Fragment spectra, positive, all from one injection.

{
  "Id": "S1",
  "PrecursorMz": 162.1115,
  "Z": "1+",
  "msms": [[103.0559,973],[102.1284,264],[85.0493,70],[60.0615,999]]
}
Ion formula probably C7H16NO3+. This scan alone may not settle the call. Much of the strong signal is not assigned to this ion. It comes off at 129 s.

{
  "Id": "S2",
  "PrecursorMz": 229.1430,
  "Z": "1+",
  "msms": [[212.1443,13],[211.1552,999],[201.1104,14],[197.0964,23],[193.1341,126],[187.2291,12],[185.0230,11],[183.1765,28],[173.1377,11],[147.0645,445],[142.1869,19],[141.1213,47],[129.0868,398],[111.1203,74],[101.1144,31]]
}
The ion is C12H21O4+. This scan alone may not settle the call. Much of the strong signal is not assigned to this ion. It comes off at 466 s.

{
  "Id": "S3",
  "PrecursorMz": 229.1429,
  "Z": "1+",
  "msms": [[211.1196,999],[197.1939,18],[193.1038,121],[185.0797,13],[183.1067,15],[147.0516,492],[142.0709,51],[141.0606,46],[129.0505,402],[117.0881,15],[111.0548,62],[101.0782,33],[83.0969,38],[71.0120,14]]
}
Ion formula probably C12H21O4+. This scan alone may not settle the call. Much of the strong signal is not assigned to this ion. It comes off at 378 s.

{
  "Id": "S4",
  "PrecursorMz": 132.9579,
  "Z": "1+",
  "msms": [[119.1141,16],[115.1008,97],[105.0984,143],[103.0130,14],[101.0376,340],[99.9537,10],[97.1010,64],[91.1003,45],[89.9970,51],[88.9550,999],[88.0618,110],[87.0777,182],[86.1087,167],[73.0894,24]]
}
Likely inorganic or metal-containing ion. This scan alone may not settle the call. Estimated probability 0.75. It comes off at 460 s.

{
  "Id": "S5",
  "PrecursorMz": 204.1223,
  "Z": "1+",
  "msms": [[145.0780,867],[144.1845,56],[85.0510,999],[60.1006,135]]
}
The ion is C9H18NO4+. This scan alone may not settle the call. Much of the strong signal is not assigned to this ion. It comes off at 137 s.

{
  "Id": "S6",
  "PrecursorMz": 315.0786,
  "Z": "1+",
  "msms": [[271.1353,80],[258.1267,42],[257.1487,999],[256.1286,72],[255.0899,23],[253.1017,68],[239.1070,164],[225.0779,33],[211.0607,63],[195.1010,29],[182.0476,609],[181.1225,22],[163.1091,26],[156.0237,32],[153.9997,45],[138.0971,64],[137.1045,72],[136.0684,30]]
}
Ion formula probably C10H16N2NaO8+. This scan alone may not settle the call. Much of the strong signal is not assigned to this ion. It comes off at 149 s.

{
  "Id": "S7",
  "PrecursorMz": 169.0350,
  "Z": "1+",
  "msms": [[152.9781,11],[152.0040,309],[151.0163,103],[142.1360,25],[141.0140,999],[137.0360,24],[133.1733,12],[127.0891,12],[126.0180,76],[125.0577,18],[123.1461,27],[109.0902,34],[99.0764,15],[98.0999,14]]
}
Ion formula probably C5H5N4O3+. This scan alone may not settle the call. Much of the strong signal is not assigned to this ion. It comes off at 180 s.

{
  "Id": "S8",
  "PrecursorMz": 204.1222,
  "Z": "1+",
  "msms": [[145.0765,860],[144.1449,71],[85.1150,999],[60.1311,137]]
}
Ion formula probably C9H18NO4+. This scan alone may not settle the call. Much of the strong signal is not assigned to this ion. It comes off at 131 s.

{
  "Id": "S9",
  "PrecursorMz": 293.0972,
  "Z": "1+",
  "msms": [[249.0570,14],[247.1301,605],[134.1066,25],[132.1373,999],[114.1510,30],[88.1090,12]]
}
Ion formula probably C10H17N2O8+. Another ion of the same compound would help confirm this. Much of the strong signal is not assigned to this ion. It comes off at 295 s.

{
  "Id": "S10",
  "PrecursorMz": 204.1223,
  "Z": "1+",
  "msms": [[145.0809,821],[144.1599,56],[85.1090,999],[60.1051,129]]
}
The ion is C9H18NO4+. This scan alone may not settle the call. Much of the strong signal is not assigned to this ion. It comes off at 139 s.

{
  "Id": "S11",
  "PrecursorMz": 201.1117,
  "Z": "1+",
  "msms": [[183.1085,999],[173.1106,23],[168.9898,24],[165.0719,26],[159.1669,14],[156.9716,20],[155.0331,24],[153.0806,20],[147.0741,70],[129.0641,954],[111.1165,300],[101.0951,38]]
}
Ion formula probably C10H17O4+. This scan alone may not settle the call. Much of the strong signal is not assigned to this ion. It comes off at 397 s.

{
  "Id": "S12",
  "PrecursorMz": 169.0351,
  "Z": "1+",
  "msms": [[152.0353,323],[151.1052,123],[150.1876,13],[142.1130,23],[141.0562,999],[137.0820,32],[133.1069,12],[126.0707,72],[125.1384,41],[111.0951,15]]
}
The ion is C5H5N4O3+. This scan alone may not settle the call. Much of the strong signal is not assigned to this ion. It comes off at 225 s.

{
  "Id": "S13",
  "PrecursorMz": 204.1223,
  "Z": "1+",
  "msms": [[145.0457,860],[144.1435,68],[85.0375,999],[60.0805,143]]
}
The ion is C9H18NO4+. This scan alone may not settle the call. It comes off at 135 s.

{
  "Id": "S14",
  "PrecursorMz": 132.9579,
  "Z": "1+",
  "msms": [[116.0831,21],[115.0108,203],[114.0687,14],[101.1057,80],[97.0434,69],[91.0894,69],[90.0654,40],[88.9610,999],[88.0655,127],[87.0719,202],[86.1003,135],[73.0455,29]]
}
Likely inorganic or metal-containing ion. This scan alone may not settle the call. Estimated probability 0.71. It comes off at 413 s.

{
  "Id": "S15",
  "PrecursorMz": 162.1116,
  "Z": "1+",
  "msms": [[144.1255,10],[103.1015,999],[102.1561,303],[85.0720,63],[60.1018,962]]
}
Ion formula probably C7H16NO3+. This scan alone may not settle the call. Much of the strong signal is not assigned to this ion. It comes off at 125 s.

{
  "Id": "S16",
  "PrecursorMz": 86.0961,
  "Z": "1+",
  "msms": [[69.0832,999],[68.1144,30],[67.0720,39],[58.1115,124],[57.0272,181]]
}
Ion formula probably C5H12N+. This scan alone may not settle the call. Much of the strong signal is not assigned to this ion. It comes off at 292 s.

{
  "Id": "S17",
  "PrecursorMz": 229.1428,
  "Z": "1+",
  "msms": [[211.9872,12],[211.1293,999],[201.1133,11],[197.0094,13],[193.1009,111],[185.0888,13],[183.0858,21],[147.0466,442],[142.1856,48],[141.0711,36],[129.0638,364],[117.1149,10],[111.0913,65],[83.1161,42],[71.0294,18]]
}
Ion formula probably C12H21O4+. This scan alone may not settle the call. It comes off at 347 s.

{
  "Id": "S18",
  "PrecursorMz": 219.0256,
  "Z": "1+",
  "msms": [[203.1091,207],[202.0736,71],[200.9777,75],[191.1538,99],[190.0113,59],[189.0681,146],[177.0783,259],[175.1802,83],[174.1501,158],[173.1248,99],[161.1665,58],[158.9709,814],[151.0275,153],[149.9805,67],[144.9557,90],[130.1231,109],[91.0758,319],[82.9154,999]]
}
Likely inorganic or metal-containing ion. This scan alone may not settle the call. Estimated probability 0.78. It comes off at 124 s.

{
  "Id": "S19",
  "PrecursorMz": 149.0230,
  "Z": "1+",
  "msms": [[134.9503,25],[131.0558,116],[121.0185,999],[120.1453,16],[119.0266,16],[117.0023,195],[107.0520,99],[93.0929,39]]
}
Ion formula probably C8H5O3+. This scan alone may not settle the call. Much of the strong signal is not assigned to this ion. It comes off at 462 s.

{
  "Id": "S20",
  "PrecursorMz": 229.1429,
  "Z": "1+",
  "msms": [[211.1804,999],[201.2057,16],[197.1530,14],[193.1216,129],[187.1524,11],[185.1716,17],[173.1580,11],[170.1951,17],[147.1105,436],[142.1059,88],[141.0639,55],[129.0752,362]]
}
The ion is C12H21O4+. This scan alone may not settle the call. Much of the strong signal is not assigned to this ion. It comes off at 282 s.

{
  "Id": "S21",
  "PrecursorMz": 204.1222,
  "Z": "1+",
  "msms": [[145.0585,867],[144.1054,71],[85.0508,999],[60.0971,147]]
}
The ion is C9H18NO4+. This scan alone may not settle the call. Much of the strong signal is not assigned to this ion. It comes off at 132 s.

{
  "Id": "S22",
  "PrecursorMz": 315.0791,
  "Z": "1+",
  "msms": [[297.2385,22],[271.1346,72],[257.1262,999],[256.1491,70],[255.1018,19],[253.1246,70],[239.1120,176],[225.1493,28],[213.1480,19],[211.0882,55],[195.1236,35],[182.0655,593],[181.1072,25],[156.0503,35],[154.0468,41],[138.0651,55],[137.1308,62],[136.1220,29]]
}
Ion formula probably C10H16N2NaO8+. This scan alone may not settle the call. Much of the strong signal is not assigned to this ion. It comes off at 222 s.

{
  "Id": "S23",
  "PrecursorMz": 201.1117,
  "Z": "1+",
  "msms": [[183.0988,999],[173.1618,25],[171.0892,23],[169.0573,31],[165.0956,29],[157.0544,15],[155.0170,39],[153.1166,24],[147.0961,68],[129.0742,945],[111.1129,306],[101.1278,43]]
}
Ion formula probably C10H17O4+. This scan alone may not settle the call. Much of the strong signal is not assigned to this ion. It comes off at 460 s.

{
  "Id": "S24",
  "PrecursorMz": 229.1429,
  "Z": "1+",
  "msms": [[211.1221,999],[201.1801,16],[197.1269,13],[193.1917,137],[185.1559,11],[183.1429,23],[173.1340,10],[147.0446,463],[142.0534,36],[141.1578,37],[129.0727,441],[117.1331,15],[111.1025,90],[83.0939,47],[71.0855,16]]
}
The ion is C12H21O4+. This scan alone may not settle the call. Much of the strong signal is not assigned to this ion. It comes off at 402 s.

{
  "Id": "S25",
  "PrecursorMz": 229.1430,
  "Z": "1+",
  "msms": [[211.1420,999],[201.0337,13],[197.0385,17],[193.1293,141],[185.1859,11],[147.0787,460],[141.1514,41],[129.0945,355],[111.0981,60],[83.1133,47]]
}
Ion formula probably C12H21O4+. Much of the strong signal is not assigned to this ion. It comes off at 437 s.

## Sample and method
Source: Homo sapiens
Mass spectrometer: LTQ Orbitrap Velos (Thermo Scientific)
Material: maternal plasma
Data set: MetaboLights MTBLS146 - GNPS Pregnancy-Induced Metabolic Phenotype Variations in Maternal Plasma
